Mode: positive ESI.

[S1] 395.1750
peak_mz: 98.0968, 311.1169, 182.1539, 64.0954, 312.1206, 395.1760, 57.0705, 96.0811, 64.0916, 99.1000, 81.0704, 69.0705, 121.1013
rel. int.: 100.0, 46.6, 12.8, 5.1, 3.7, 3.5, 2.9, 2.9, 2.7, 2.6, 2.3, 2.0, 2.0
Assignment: Small ions: 98.0968 C6H12N+. Formula: undetermined. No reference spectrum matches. Retention 386 s.

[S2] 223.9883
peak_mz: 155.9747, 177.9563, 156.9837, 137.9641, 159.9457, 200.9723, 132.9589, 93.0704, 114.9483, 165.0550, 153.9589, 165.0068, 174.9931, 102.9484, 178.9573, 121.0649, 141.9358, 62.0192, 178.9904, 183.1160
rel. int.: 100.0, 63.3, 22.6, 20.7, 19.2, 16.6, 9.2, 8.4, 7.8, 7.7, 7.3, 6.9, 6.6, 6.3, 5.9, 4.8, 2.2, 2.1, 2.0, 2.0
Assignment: Reads as inorganic or metal-containing ion. Retention 386 s.

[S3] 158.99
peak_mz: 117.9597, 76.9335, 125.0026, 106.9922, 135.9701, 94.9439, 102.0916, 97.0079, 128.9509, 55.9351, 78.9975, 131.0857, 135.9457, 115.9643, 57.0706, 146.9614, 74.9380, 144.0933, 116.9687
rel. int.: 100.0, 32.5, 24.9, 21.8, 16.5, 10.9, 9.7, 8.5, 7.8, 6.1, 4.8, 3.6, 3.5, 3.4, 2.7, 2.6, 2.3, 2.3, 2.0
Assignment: Reads as inorganic or metal-containing ion. Retention 387 s.

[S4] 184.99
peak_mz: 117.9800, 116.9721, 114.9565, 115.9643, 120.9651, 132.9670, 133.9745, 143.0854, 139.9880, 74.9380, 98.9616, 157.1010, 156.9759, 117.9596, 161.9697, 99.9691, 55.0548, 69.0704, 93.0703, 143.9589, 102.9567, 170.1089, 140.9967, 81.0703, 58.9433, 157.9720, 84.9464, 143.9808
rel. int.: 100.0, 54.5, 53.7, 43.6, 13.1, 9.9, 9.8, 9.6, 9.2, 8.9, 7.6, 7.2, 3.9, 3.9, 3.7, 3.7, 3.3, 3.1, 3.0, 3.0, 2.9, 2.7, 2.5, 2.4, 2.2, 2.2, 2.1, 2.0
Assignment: Reads as inorganic or metal-containing ion. Retention 388 s.

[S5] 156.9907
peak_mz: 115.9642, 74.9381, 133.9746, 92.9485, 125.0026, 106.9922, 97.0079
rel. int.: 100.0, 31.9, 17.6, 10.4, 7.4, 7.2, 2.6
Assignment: Reads as inorganic or metal-containing ion. Retention 388 s.

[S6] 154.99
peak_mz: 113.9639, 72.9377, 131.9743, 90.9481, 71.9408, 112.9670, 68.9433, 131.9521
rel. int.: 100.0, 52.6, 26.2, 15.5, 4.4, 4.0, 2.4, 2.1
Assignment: Reads as inorganic or metal-containing ion. Retention 389 s.

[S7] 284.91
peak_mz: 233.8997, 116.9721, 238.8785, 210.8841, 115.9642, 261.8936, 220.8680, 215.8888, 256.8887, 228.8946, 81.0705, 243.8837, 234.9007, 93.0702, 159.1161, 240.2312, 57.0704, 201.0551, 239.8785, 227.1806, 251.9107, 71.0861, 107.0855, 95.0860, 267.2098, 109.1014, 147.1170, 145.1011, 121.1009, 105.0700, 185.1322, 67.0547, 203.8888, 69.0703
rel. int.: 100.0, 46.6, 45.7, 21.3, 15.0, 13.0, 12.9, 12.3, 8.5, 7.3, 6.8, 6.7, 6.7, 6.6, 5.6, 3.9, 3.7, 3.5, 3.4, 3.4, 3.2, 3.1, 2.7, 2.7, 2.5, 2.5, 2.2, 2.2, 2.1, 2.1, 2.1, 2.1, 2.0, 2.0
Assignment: Reads as inorganic or metal-containing ion. Retention 389 s.

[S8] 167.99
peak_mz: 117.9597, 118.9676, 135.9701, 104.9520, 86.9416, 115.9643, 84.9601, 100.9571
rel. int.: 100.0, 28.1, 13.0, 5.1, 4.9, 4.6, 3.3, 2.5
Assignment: Reads as inorganic or metal-containing ion. Retention 389 s.

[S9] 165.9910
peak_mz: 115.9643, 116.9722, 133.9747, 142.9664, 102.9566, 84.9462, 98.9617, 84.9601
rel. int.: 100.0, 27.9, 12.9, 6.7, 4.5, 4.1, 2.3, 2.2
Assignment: Reads as inorganic or metal-containing ion. Retention 389 s.

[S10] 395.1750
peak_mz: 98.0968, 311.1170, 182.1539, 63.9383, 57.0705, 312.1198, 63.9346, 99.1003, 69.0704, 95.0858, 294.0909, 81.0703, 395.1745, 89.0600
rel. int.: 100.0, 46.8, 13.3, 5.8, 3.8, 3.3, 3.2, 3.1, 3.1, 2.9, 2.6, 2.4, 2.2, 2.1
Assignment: Small ions: 98.0968 C6H12N+. Formula: undetermined. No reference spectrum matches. Retention 389 s.

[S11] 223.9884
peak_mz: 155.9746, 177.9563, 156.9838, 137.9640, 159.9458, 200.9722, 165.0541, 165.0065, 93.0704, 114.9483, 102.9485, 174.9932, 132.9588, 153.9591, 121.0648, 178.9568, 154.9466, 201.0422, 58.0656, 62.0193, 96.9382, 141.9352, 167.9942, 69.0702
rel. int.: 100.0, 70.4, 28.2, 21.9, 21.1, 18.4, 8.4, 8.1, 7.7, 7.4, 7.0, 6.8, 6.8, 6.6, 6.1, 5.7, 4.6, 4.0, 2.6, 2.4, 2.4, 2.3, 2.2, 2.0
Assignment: Reads as inorganic or metal-containing ion. Retention 390 s.

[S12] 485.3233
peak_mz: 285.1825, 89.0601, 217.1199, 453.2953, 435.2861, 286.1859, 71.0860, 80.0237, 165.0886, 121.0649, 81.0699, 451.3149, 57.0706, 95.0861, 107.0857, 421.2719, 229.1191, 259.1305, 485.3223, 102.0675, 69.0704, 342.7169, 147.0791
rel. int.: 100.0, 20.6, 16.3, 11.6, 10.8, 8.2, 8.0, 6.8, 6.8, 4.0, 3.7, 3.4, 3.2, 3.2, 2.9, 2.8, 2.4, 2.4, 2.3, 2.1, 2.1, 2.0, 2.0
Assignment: Small ions: 89.0601 C4H9O2+, 71.0860 C5H11+. Often a marker: 89.0601 (polyethylene glycol unit); isomers are possible. Formula: undetermined. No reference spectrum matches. Retention 391 s.

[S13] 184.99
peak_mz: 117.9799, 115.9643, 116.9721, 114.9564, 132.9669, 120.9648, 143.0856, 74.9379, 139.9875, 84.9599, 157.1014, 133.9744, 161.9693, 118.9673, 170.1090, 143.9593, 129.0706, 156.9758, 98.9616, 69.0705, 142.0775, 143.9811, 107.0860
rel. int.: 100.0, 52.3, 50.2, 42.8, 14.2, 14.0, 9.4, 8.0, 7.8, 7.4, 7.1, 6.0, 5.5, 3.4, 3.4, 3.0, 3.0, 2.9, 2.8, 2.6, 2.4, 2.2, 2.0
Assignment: Reads as inorganic or metal-containing ion. Retention 391 s.

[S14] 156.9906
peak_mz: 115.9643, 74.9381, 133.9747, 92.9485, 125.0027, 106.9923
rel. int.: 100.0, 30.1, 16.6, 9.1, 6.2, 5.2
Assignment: Reads as inorganic or metal-containing ion. Retention 392 s.

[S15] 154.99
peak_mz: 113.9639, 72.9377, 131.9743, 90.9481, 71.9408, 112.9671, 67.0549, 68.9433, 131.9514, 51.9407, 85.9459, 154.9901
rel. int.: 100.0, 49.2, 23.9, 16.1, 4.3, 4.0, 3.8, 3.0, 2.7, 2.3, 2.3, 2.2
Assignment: Reads as inorganic or metal-containing ion. Retention 392 s.

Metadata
Organism or sample type: Euphorbiaceae
Acquired on: Q-Exactive Plus
Preparation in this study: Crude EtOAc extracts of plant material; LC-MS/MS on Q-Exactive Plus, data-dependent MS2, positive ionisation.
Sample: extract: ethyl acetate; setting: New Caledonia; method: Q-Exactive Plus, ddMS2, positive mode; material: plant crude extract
Study: New Caledonian Euphorbiaceae part2
